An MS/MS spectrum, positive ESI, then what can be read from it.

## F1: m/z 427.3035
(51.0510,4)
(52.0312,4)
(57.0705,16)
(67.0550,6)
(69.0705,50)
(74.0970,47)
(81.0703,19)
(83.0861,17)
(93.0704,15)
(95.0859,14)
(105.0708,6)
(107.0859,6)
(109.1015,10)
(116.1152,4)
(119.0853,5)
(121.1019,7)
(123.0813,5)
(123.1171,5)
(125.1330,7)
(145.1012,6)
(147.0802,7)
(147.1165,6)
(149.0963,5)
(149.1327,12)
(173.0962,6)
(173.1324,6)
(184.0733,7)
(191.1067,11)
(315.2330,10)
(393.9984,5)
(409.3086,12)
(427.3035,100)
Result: Low-mass fragments fit 173.0962 C12H13O+, 149.1327 C11H17+, 149.0963 C10H13O+, 145.1012 C11H13+, 125.1330 C9H17+, 123.1171 C9H15+, 123.0813 C8H11O+, 121.1019 C9H13+, 109.1015 C8H13+, 107.0859 C8H11+, 95.0859 C7H11+, 93.0704 C7H9+, 83.0861 C6H11+, 81.0703 C6H9+, 74.0970 C4H12N+, 69.0705 C5H9+, 57.0705 C4H9+. No confident formula. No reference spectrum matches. RT = 6.2 min

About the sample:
Organisms in the study include: Botrytis cinerea, Bacillus subtilis
Instrument: Q Exactive HF
Preparation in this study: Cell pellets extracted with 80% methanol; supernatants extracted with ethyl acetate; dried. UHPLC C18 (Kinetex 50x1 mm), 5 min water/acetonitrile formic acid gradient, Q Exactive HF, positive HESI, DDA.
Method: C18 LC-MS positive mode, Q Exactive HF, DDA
Study: Botrytis-Bacillus - Interaction
